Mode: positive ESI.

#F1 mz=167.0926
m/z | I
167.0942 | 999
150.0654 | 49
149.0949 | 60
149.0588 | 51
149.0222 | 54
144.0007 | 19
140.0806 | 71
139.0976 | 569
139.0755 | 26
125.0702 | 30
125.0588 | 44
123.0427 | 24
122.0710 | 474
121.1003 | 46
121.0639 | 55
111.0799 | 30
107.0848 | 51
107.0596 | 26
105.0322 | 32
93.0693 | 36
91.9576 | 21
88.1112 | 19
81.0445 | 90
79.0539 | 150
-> Precursor loses HCN to 140.0806, CO to 139.0976, CH3NO to 122.0710. Candidate ion formulas, none certain: C7H11N4O+ (score 0.91, explains 52%). Assuming C7H11N4O+: fragment formulas: 139.0976 C6H11N4+, 122.0710 C6H8N3+, 81.0445 C4H5N2+. Retention time: 57 s.

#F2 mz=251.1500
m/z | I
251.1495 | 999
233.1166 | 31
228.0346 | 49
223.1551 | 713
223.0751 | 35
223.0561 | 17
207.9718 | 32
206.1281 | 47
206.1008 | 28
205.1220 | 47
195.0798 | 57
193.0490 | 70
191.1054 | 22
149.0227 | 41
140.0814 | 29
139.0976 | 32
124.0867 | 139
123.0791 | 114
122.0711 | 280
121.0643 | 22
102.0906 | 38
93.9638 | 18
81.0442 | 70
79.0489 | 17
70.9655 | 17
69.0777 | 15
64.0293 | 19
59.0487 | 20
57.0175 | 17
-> Precursor loses CO to 223.1551. C12H19N4O2+; most likely C12H18N4O2 as [M+H]+. No structure assigned. This scan alone may not settle the call. Confidence 0.72. Retention time: 70 s.
Ranked candidates for C12H18N4O2 [M+H]+: CC(=CCCO)N(C=O)Cc1cnc(C)nc1N: 0.24; CCC(=O)C(C)N(C=O)Cc1cnc(C)nc1N (in silico): 0.05; something else: 0.71

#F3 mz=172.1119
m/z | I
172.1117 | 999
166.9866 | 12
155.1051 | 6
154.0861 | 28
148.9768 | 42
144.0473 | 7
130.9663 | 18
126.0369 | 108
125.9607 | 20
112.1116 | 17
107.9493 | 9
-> Ion formula probably C12H14N+. This scan alone may not settle the call. Retention time: 74 s.

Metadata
Source given for the study: environmental samples
Acquired on: Q Exactive
Preparation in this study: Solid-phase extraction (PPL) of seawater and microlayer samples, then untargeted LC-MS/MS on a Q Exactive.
Sample metadata: setting: seaspray mesocosm; extract: solid-phase extraction (PPL); material: filter
Study: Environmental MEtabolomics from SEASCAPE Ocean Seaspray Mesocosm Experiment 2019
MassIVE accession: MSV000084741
